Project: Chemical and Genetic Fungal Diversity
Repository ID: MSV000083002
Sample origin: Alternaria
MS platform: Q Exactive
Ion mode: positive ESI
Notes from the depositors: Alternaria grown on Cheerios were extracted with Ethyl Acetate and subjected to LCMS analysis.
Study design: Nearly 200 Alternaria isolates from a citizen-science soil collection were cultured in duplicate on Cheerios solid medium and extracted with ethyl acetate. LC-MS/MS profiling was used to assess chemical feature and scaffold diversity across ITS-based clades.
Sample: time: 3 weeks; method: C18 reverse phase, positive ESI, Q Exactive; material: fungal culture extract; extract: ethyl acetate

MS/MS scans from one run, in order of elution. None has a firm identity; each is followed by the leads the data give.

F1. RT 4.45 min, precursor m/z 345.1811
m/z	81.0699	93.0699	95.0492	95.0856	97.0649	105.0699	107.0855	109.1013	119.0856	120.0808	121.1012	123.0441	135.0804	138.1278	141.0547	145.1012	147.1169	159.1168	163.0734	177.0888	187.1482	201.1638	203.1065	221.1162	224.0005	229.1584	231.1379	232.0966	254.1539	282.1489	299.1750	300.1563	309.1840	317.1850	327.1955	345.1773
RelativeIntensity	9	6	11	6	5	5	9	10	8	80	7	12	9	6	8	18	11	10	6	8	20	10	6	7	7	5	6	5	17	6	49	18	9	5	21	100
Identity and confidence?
Losses from the precursor: CH2O2 to 299.1750. Candidate ion formulas, none certain: C19H25N2O4+ (81% of fragment height). The first would be C19H24N2O4 as [M+H]+. If C19H25N2O4+: main product ions: 299.1750 C18H23N2O2+, 282.1489 C18H20NO2+, 254.1539 C17H20NO+, 232.0966 C13H14NO3+, 231.1379 C15H19O2+, 229.1584 C16H21O+, 203.1065 C13H15O2+, 201.1638 C15H21+, 187.1482 C14H19+, 159.1168 C12H15+, 147.1169 C11H15+, 145.1012 C11H13+, 141.0547 C7H9O3+, 138.1278 C9H16N+, 135.0804 C9H11O+, 123.0441 C7H7O2+, 120.0808 C8H10N+, 119.0856 C9H11+, 109.1013 C8H13+, 107.0855 C8H11+, 105.0699 C8H9+, 97.0649 C6H9O+, 95.0856 C7H11+, 95.0492 C6H7O+, 93.0699 C7H9+, 81.0699 C6H9+. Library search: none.

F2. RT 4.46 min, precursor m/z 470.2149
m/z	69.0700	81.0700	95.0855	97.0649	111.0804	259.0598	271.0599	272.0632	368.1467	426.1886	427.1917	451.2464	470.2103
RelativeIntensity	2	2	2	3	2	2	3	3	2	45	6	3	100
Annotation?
By mass alone: 97.0649 C6H9O+, 69.0700 C5H9+. Candidate ion formulas, none certain: C24H33NNaO7+ (79% of fragment height). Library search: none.

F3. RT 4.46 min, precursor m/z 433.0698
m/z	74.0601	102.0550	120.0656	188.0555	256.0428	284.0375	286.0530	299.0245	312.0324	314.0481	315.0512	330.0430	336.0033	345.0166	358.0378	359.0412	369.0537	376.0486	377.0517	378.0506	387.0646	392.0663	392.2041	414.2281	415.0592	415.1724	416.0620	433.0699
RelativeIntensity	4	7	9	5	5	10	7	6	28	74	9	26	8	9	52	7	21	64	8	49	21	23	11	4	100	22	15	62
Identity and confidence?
Reads as iron adduct ion (FeC18H21N2O7+).

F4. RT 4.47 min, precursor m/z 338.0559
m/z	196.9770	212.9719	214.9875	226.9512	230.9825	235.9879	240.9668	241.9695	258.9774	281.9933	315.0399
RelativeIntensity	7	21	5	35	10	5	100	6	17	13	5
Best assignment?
Likely inorganic or metal-containing ion.

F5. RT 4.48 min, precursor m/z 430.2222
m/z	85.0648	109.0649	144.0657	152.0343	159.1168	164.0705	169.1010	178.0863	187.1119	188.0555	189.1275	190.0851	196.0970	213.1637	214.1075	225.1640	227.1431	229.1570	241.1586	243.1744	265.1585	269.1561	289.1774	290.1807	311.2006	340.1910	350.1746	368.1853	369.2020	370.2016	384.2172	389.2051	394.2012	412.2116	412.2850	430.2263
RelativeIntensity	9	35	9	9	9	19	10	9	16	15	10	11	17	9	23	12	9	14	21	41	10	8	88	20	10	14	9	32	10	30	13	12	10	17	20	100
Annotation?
Losses from the precursor: H2O to 412.2116, 2 H2O to 394.2012, CH2O2 to 384.2172, C2H4O2 to 370.2016. By mass alone: 169.1010 C13H13+, 159.1168 C12H15+, 144.0657 C6H10NO3+, 109.0649 C7H9O+, 85.0648 C5H9O+. Formula: undetermined. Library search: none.

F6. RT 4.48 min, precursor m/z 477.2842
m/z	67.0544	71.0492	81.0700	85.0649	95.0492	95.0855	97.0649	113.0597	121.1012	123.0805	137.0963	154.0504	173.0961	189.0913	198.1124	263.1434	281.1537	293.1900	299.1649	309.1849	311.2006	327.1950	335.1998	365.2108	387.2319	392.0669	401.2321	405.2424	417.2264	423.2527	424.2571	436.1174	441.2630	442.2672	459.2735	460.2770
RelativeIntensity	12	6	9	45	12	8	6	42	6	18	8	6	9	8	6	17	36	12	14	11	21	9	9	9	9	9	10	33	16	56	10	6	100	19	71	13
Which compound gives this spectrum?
C27H41O7+; most likely C27H40O7 as [M+H]+. No structure assigned.
Assigned peaks: 67.0544 C5H7+ | 71.0492 C4H7O+ | 81.0700 C6H9+ | 85.0649 C5H9O+ | 95.0492 C6H7O+ | 95.0855 C7H11+ | 97.0649 C6H9O+ | 113.0597 C6H9O2+ | 123.0805 C8H11O+ | 137.0963 C9H13O+ | 173.0961 C12H13O+ | 189.0913 C12H13O2+ | 299.1649 C19H23O3+ | 311.2006 C21H27O2+ | 327.1950 C21H27O3+ | 365.2108 C24H29O3+ | 387.2319 C27H31O2+ (loss of H10O5) | 401.2321 C24H33O5+ (loss of C3H8O2) | 405.2424 C27H33O3+ (loss of H8O4) | 417.2264 C24H33O6+ (loss of C3H8O) | 423.2527 C27H35O4+ (loss of 3 H2O) | 441.2630 C27H37O5+ (loss of 2 H2O) | 459.2735 C27H39O6+ (loss of H2O)

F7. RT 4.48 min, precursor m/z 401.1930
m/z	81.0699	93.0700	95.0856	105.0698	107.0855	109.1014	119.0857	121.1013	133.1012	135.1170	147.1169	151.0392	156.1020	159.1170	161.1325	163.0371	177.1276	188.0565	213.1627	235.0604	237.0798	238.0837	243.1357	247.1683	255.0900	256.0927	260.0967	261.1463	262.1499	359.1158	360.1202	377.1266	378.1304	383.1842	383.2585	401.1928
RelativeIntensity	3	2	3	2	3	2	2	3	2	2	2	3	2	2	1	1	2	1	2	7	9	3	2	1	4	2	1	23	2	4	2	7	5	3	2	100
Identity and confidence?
C21H30NaO6+; most likely C21H30O6 as [M+Na]+. No structure assigned. A better scan would help confirm this.
Assigned peaks: 81.0699 C6H9+ | 93.0700 C7H9+ | 95.0856 C7H11+ | 105.0698 C8H9+ | 107.0855 C8H11+ | 109.1014 C8H13+ | 119.0857 C9H11+ | 133.1012 C10H13+ | 135.1170 C10H15+ | 147.1169 C11H15+ | 151.0392 C8H7O3+ | 159.1170 C12H15+ | 161.1325 C12H17+ | 163.0371 C7H8NaO3+ | 177.1276 C12H17O+ | 235.0604 C12H11O5+ | 243.1357 C14H20NaO2+ | 261.1463 C14H22NaO3+ | 383.1842 C21H28NaO5+ (loss of H2O) | 401.1928 precursor

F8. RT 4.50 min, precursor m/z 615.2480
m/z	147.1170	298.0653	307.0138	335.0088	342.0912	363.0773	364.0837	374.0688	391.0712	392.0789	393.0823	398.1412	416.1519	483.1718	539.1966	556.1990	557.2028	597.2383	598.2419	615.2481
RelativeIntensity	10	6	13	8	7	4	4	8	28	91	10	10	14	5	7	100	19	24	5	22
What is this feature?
Losses from the precursor: H2O to 597.2383. By mass alone: 147.1170 C11H15+. Candidate ion formulas, none certain: C30H39N4O8S+ (91% of fragment height); C38H35N2O6+ (87% of fragment height). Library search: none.

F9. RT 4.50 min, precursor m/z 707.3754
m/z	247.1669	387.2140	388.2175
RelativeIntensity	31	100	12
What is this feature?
Candidate ion formulas, none certain: C39H56NaO10+ (94% of fragment height). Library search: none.

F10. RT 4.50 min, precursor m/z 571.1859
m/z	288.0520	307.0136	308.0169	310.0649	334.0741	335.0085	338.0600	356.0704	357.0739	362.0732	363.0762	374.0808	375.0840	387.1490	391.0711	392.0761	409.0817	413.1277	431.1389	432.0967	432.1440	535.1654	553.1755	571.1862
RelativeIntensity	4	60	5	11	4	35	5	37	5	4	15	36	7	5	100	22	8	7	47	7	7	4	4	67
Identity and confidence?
Candidate ion formulas, none certain: C27H31N4O8S+ (94% of fragment height). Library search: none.

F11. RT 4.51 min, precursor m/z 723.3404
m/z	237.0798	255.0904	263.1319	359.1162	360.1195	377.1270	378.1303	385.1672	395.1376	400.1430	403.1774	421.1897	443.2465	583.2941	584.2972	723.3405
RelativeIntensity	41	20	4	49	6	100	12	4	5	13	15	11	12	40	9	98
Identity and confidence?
Candidate ion formulas, none certain: C37H55O12S+ (93% of fragment height). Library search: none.

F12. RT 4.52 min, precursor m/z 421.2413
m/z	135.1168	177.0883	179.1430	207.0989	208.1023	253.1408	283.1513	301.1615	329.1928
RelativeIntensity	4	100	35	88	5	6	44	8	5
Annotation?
[M+H]+ of C16H32N6O7, probably COCOCN(COC)c1nc(N(COC)COC)nc(N(COC)COC)n1.
Assigned peaks: 135.1168 C10H15+ | 177.0883 C7H9N6+ | 179.1430 C12H19O+ | 207.0989 C8H11N6O+ | 301.1615 C11H21N6O4+ | 329.1928 C13H25N6O4+ (loss of C3H8O3)
Candidates for C16H32N6O7 [M+H]+, with the chance of each: COCOCN(COC)c1nc(N(COC)COC)nc(N(COC)COC)n1, p=0.74 | other, p=0.26

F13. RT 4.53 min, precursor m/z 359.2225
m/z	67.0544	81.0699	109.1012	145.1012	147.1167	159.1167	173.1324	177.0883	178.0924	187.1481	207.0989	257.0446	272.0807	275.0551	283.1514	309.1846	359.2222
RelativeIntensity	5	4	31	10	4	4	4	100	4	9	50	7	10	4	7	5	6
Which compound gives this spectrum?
Ion formula C22H31O4+; adduct and structure open. Much of the strong signal is not assigned to this ion.

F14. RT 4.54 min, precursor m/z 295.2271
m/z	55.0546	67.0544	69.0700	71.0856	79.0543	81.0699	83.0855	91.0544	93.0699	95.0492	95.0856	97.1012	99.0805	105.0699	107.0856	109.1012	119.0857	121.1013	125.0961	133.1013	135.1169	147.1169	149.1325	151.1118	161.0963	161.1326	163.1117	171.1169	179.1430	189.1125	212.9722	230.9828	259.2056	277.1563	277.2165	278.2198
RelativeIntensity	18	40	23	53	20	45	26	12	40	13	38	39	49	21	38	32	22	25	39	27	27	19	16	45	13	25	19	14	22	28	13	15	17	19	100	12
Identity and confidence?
Tentatively the lipid FA 18:3;O (C18H30O3, [M+H]+).
Assigned peaks: 55.0546 C4H7+ | 67.0544 C5H7+ | 69.0700 C5H9+ | 71.0856 C5H11+ | 79.0543 C6H7+ | 81.0699 C6H9+ | 83.0855 C6H11+ | 91.0544 C7H7+ | 93.0699 C7H9+ | 95.0492 C6H7O+ | 95.0856 C7H11+ | 97.1012 C7H13+ | 99.0805 C6H11O+ | 105.0699 C8H9+ | 107.0856 C8H11+ | 109.1012 C8H13+ | 119.0857 C9H11+ | 125.0961 C8H13O+ | 133.1013 C10H13+ | 135.1169 C10H15+ | 147.1169 C11H15+ | 149.1325 C11H17+ | 151.1118 C10H15O+ | 161.0963 C11H13O+ | 161.1326 C12H17+ | 163.1117 C11H15O+ | 179.1430 C12H19O+ | 259.2056 C18H27O+ (loss of 2 H2O) | 277.2165 C18H29O2+ (loss of H2O)

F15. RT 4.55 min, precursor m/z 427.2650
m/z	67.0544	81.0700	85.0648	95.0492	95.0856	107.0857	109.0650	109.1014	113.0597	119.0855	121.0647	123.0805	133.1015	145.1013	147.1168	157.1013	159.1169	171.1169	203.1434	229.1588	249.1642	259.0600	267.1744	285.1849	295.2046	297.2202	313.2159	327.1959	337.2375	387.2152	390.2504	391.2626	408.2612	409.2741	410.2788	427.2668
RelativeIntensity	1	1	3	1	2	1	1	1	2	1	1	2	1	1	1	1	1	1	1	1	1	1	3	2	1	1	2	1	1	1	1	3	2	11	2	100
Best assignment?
By mass alone: 171.1169 C13H15+, 159.1169 C12H15+, 157.1013 C12H13+, 147.1168 C11H15+, 145.1013 C11H13+, 133.1015 C10H13+, 123.0805 C8H11O+, 121.0647 C8H9O+, 119.0855 C9H11+, 113.0597 C6H9O2+, 109.1014 C8H13+, 109.0650 C7H9O+, 107.0857 C8H11+, 95.0856 C7H11+, 95.0492 C6H7O+, 85.0648 C5H9O+, 81.0700 C6H9+, 67.0544 C5H7+. Formula: undetermined. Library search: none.
